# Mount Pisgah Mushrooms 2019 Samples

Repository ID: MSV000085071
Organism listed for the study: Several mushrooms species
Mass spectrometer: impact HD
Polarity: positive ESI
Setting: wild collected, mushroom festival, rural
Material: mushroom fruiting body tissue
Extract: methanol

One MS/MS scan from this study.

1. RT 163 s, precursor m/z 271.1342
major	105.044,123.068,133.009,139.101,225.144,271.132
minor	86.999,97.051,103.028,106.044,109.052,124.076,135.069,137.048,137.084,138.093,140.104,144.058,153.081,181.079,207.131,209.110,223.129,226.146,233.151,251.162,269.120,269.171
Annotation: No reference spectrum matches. No confident formula. By mass alone: 97.051 C3H5N4+.
